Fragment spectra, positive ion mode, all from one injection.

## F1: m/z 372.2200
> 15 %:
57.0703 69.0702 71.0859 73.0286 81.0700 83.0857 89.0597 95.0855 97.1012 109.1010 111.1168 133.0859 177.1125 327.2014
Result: Ranked ion formulas (unconfirmed): C19H34NO4S+ (92% of fragment height). The first would be C19H33NO4S as [M+H]+. Assuming C19H34NO4S+: fragments: 111.1168 C8H15+, 109.1010 C8H13+, 97.1012 C7H13+, 95.0855 C7H11+, 83.0857 C6H11+, 81.0700 C6H9+, 73.0286 C3H5O2+, 71.0859 C5H11+, 69.0702 C5H9+, 57.0703 C4H9+. Retention time: 273 s.

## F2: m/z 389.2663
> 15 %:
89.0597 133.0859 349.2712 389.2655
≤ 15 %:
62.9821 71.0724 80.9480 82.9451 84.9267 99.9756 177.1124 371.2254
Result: Small ions: 133.0859 C6H13O3+, 89.0597 C4H9O2+. Often a marker: 133.0859 (polyethylene glycol unit), 89.0597 (polyethylene glycol unit); isomers are possible. Retention time: 275 s.

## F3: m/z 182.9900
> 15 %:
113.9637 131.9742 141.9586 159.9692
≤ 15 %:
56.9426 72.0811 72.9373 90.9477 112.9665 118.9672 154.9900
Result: Reads as inorganic or metal-containing ion. Retention time: 277 s.

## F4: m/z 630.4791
> 15 %:
57.0704 [C4H9+] 89.0597 [C4H9O2+] 133.0859 [C6H13O3+]
≤ 15 %:
57.9638 71.0858 [C5H11+] 80.9479 85.1012 [C6H13+] 177.1118 [C8H17O4+] 338.2422 376.3698 594.9777
Result: [M+NH4]+ of C31H64O11; a weak lead is CCCCCCCCCCCOCCOCCOCCOCCOCCOCCOCCOCCOCCOCCO or something close to it. Class: Organooxygen compounds. Retention time: 277 s.
Chance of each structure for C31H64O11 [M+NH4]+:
  58% CCCCCCCCCCCOCCOCCOCCOCCOCCOCCOCCOCCOCCOCCO
  42% other

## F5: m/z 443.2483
> 15 %:
73.0286 [C3H5O2+] 89.0598 [C4H9O2+] 133.0860 [C6H13O3+]
≤ 15 %:
80.8759 80.9480 101.9572 128.0924 177.1122 [C8H17O4+] 332.8097 388.9053
Result: C19H39O11+; most likely C19H38O11 as [M+H]+. No structure assigned. Retention time: 278 s.
Chance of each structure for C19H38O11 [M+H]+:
  17% O=COCCOCCOCCOCCOCCOCCOCCOCCOCCO (in silico)
  5% O=C(O)CCOCCOCCOCCOCCOCCOCCOCCOCCO
  78% other

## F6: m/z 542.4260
> 15 %:
57.0704 [C4H9+] 71.0858 [C5H11+] 85.1013 [C6H13+] 89.0597 [C4H9O2+] 133.0859 [C6H13O3+]
≤ 15 %:
73.0654 [C4H9O+] 87.0442 [C4H7O2+] 99.1170 117.0915 [C6H13O2+] 155.1794 177.1123 [C8H17O4+] 221.1385 [C10H21O5+] 287.2569 371.2298
Result: [M+NH4]+ of C27H56O9; a weak lead is CCCCCCCCCCCOCCOCCOCCOCCOCCOCCOCCOCCO or something close to it. Retention time: 278 s.
Chance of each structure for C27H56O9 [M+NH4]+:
  61% CCCCCCCCCCCOCCOCCOCCOCCOCCOCCOCCOCCO
  39% other

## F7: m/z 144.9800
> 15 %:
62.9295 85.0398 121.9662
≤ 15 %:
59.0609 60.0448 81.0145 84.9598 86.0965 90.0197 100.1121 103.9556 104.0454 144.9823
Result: No annotation. Retention time: 279 s.

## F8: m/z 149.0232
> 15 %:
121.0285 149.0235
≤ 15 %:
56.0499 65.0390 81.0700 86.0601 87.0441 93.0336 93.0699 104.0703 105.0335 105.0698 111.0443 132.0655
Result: Tentative composition C8H5O3+. Retention time: 280 s.

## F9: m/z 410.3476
> 15 %:
57.0704 [C4H9+] 71.0859 [C5H11+] 85.1013 [C6H13+] 89.0597 133.0859 239.1489 [C10H23O6+ (loss of C11H25N)] 393.3217 [C21H45O6+ (loss of NH3)]
≤ 15 %:
73.0649 [C4H9O+] 97.1013 99.1173 151.0965 [C6H15O4+] 177.1119 195.1224 [C8H19O5+]
Result: [M+NH4]+ of C21H44O6; a weak lead is 2-[2-[2-[2-(2-undecoxyethoxy)ethoxy]ethoxy]ethoxy]ethanol, CCCCCCCCCCCOCCOCCOCCOCCOCCO or something close to it. Class: Organooxygen compounds. Retention time: 280 s.
Chance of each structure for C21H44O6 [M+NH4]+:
  58% 2-[2-[2-[2-(2-undecoxyethoxy)ethoxy]ethoxy]ethoxy]ethanol, CCCCCCCCCCCOCCOCCOCCOCCOCCO
  6% CC(C)CCCCCCCCOCCOCCOCCOCCOCCO
  5% CCCCCCCC(C)CCOCCOCCOCCOCCOCCO
  5% CCC(C)CCCCCCCOCCOCCOCCOCCOCCO
  26% other

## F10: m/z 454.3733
> 15 %:
57.0703 [C4H9+] 71.0858 [C5H11+] 85.1012 [C6H13+] 89.0598 [C4H9O2+] 133.0859 [C6H13O3+] 177.1122 [C8H17O4+] 283.1743 [C12H27O7+ (loss of C11H25N)]
≤ 15 %:
73.0650 97.1012 107.0702 155.1794 243.2315 400.3293 437.3513
Result: [M+NH4]+ of C23H48O7; a weak lead is CCCCCCCCCCCOCCOCCOCCOCCOCCOCCO or something close to it. Class: Organooxygen compounds. Retention time: 280 s.
Chance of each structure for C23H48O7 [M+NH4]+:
  67% CCCCCCCCCCCOCCOCCOCCOCCOCCOCCO
  33% other

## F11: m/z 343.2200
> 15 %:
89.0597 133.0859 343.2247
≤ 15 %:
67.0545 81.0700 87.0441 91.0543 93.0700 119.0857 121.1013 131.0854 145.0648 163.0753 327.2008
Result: Small ions: 133.0859 C6H13O3+, 131.0854 C10H11+, 121.1013 C9H13+, 119.0857 C9H11+, 93.0700 C7H9+, 91.0543 C7H7+, 89.0597 C4H9O2+, 87.0441 C4H7O2+, 81.0700 C6H9+, 67.0545 C5H7+. Often a marker: 133.0859 (polyethylene glycol unit), 91.0543 (benzyl or tropylium), 89.0597 (polyethylene glycol unit); isomers are possible. Retention time: 281 s.

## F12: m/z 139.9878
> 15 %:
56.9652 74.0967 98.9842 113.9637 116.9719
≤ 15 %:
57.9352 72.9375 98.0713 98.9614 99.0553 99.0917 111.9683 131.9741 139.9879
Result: Reads as inorganic or metal-containing ion. Retention time: 281 s.

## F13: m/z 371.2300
> 15 %:
73.0286 [C3H5O2+] 89.0598 [C4H9O2+] 133.0859 [C6H13O3+]
≤ 15 %:
80.9481 87.0446 [C4H7O2+] 93.0701 177.1124 [C8H17O4+ (loss of C8H18O5)] 283.1759 327.2007 [C14H31O8+ (loss of C2H4O)]
Result: [M+H]+ of C16H34O9; probably Octaethylene glycol, OCCOCCOCCOCCOCCOCCOCCOCCO or a near isomer. Retention time: 284 s.
Chance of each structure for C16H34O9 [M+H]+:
  46% Octaethylene glycol, OCCOCCOCCOCCOCCOCCOCCOCCO
  54% other

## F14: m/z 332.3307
> 15 %:
58.0656 [C3H8N+] 91.0542 [C7H7+] 240.2686 [C16H34N+ (loss of C7H8)] 332.3308 [precursor]
≤ 15 %:
81.0700 [C6H9+] 92.0573 93.0699 [C7H9+] 95.0855 [C7H11+] 109.1011 [C8H13+] 119.0852 [C9H11+] 121.1012 [C9H13+] 133.1014 [C10H13+ (loss of C13H29N)] 135.1168 [C10H15+ (loss of C13H27N)] 241.2728
Result: [M]+ of C23H42N; probably Benzyl-dimethyl-tetradecylammonium, CCCCCCCCCCCCCC[N+](C)(C)Cc1ccccc1 or a near isomer. Class: Benzene and substituted derivatives. Retention time: 284 s.
Chance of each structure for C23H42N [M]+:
  83% Benzyl-dimethyl-tetradecylammonium, CCCCCCCCCCCCCC[N+](C)(C)Cc1ccccc1
  17% other

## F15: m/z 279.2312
> 15 %:
55.0183 [C3H3O+] 67.0545 [C5H7+] 69.0702 [C5H9+] 81.0700 [C6H9+ (loss of C12H22O2)] 83.0857 [C6H11+ (loss of C12H20O2)] 93.0699 [C7H9+ (loss of C11H22O2)] 95.0855 [C7H11+ (loss of C11H20O2)] 107.0854 [C8H11+ (loss of C10H20O2)] 109.1011 [C8H13+ (loss of C10H18O2)] 121.1012 [C9H13+ (loss of C9H18O2)] 135.1168 [C10H15+ (loss of C8H16O2)] 149.0233 153.1275 [C10H17O+ (loss of C8H14O)] 279.2314 [precursor]
Result: Composition C18H31O2+; not identified further. Retention time: 285 s.

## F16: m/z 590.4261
> 15 %:
71.0858 [C5H11+] 85.1012 [C6H13+] 87.0440 [C4H7O2+] 89.0597 121.0647 [C8H9O+] 133.0861 165.0913 [C10H13O2+] 177.1123 247.2059 [C17H27O+] 291.2317 [C19H31O2+]
≤ 15 %:
57.0704 [C4H9+] 147.0807 [C10H11O+] 447.3464 [C28H47O4+ (loss of C3H13NO5)] 573.4013 [C31H57O9+ (loss of NH3)]
Result: [M+NH4]+ of C31H56O9; a weak lead is CCCCCCCCCc1ccc(OCCOCCOCCOCCOCCOCCOCCOCCO)cc1 or something close to it. Class: Phenol ethers. Retention time: 285 s.
Chance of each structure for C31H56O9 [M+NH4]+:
  30% CCCCCCCCCc1ccc(OCCOCCOCCOCCOCCOCCOCCOCCO)cc1
  20% CCCCCCC(C)(C)c1ccc(OCCOCCOCCOCCOCCOCCOCCOCCO)cc1
  50% other

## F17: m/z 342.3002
> 15 %:
73.0288 [C3H5O2+] 80.9481 87.0442 [C4H7O2+] 89.0600 163.0753
≤ 15 %:
67.0546 [C5H7+] 69.0701 [C5H9+] 81.0701 [C6H9+] 95.0857 [C7H11+] 105.0336 [C7H5O+] 109.1014 [C8H13+] 131.0705 [C6H11O3+] 133.0860 293.2094
Result: Tentative composition C20H40NO3+. Retention time: 285 s.

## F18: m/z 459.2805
> 15 %:
73.0286 [C3H5O2+] 89.0597 [C4H9O2+] 121.0648 [C8H9O+] 133.0859 [C6H13O3+] 459.2815 [precursor]
≤ 15 %:
55.0547 [C4H7+] 57.0703 [C4H9+] 69.0702 [C5H9+] 71.0857 [C5H11+] 122.9782 165.0909 [C10H13O2+] 177.1121 [C8H17O4+] 315.1795 441.2701 [C20H41O10+ (loss of H2O)]
Result: Likely decaethylene glycol, OCCOCCOCCOCCOCCOCCOCCOCCOCCOCCO (C20H42O11, [M+H]+). Retention time: 286 s.
Chance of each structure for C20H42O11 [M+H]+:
  79% decaethylene glycol, OCCOCCOCCOCCOCCOCCOCCOCCOCCOCCO
  21% other

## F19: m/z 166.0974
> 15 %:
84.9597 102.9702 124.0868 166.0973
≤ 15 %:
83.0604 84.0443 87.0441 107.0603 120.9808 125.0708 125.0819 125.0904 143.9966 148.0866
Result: Tentative composition C8H12N3O+. Retention time: 287 s.

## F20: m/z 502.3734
> 15 %:
57.0704 [C4H9+] 71.0858 [C5H11+] 80.9480 85.1012 [C6H13+] 87.0440 [C4H7O2+] 89.0597 121.0647 [C8H9O+] 133.0858 165.0909 [C10H13O2+] 247.2045 291.2312 359.2069 [C18H31O7+ (loss of C9H21N)] 485.3467 [C27H49O7+ (loss of NH3)]
≤ 15 %:
177.1119
Result: [M+NH4]+ of C27H48O7; a weak lead is CCCCCCCCCc1ccc(OCCOCCOCCOCCOCCOCCO)cc1 or something close to it. Retention time: 287 s.
Chance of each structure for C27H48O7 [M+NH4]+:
  21% CCCCCCC(C)(C)c1ccc(OCCOCCOCCOCCOCCOCCO)cc1
  14% CCCCCCCCCc1ccc(OCCOCCOCCOCCOCCOCCO)cc1
  65% other

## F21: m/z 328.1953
> 15 %:
73.0286 [C3H5O2+] 89.0597 [C4H9O2+] 133.0858 [C6H13O3+ (loss of C7H17NO5)] 177.1120 [C8H17O4+ (loss of C5H13NO4)] 283.1744 [C12H27O7+ (loss of CH3NO)]
≤ 15 %:
80.9479 81.0700 82.9449 90.0630 107.0704 134.0901 205.1073 310.3106 311.1701
Result: Likely O=COCCOCCOCCOCCOCCOCCO (C13H26O8, [M+NH4]+). Class: Carboxylic acids and derivatives. Retention time: 287 s.
Chance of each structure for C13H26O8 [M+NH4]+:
  75% O=COCCOCCOCCOCCOCCOCCO
  25% other

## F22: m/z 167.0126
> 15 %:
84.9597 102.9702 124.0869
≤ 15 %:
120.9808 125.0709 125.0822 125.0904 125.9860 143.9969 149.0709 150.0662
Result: Likely calcium adduct ion: CaC5H7N2O2+. Retention time: 288 s.

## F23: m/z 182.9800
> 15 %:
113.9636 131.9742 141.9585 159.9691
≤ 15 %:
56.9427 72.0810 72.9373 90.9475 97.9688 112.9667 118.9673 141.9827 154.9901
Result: Reads as inorganic or metal-containing ion. Retention time: 288 s.

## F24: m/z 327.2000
> 15 %:
73.0286 [C3H5O2+] 80.9479 89.0597 [C4H9O2+] 133.0859 [C6H13O3+ (loss of C8H18O5)] 283.1748 [C12H27O7+ (loss of C2H4O)]
≤ 15 %:
81.0701 [C6H9+] 82.9450 87.0440 [C4H7O2+] 95.0159 119.0855 177.1123 [C8H17O4+ (loss of C6H14O4)] 199.1481 310.3105 327.1956
Result: Likely heptaethylene glycol, OCCOCCOCCOCCOCCOCCOCCO (C14H30O8, [M+H]+). Class: Organooxygen compounds. Retention time: 289 s.
Chance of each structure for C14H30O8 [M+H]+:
  71% heptaethylene glycol, OCCOCCOCCOCCOCCOCCOCCO
  29% other

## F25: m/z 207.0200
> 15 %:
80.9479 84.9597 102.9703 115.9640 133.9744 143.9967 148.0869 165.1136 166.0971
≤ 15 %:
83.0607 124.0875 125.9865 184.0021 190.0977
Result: Reads as inorganic or metal-containing ion. A better scan would help confirm this. Retention time: 289 s.

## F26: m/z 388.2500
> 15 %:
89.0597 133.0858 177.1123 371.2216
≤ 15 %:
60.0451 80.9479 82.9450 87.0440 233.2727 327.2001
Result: Small ions: 133.0858 C6H13O3+, 89.0597 C4H9O2+. Often a marker: 133.0858 (polyethylene glycol unit), 89.0597 (polyethylene glycol unit); isomers are possible. Ranked ion formulas (unconfirmed): C20H38NO4S+ (64% of fragment height). Retention time: 289 s.

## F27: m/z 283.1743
> 15 %:
57.0703 [C4H9+] 71.0858 [C5H11+] 89.0597 [C4H9O2+ (loss of C8H18O5)] 113.0596 [C6H9O2+ (loss of C6H18O5)] 133.0859 [C6H13O3+ (loss of C6H14O4)]
≤ 15 %:
69.0701 [C5H9+] 73.0286 [C3H5O2+] 81.0699 [C6H9+] 83.0857 [C6H11+] 87.0441 [C4H7O2+ (loss of C8H20O5)] 95.0855 [C7H11+ (loss of C5H16O7)] 97.0649 [C6H9O+ (loss of C6H18O6)] 97.1012 [C7H13+ (loss of C5H14O7)] 239.1489 [C10H23O6+ (loss of C2H4O)]
Result: Tentatively Hexaethylene glycol, OCCOCCOCCOCCOCCOCCO (C12H26O7, [M+H]+). Class: Organooxygen compounds. Retention time: 290 s.
Chance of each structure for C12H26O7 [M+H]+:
  56% Hexaethylene glycol, OCCOCCOCCOCCOCCOCCO
  44% other

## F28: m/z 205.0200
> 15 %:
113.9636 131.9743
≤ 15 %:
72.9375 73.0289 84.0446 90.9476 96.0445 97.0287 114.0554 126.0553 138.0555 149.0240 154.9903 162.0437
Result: Likely iron adduct ion: FeC4H13N4S+. Retention time: 291 s.

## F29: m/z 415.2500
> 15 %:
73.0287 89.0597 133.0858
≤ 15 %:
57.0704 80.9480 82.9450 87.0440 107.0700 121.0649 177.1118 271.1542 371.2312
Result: Ranked ion formulas (unconfirmed): C22H39O5S+ (80% of fragment height). The first would be C22H38O5S as [M+H]+. Assuming C22H39O5S+: main product ions: 121.0649 C8H9O+, 87.0440 C4H7O2+, 73.0287 C3H5O2+. Retention time: 291 s.

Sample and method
Source given for the study: environmental samples
Instrument: Q Exactive
Preparation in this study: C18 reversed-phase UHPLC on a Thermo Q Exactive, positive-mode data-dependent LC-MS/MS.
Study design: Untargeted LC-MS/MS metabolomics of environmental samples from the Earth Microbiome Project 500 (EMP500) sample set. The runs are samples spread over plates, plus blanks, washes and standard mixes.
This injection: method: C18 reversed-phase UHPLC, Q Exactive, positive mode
Dataset: EMP 500 Metabolomics
Keywords: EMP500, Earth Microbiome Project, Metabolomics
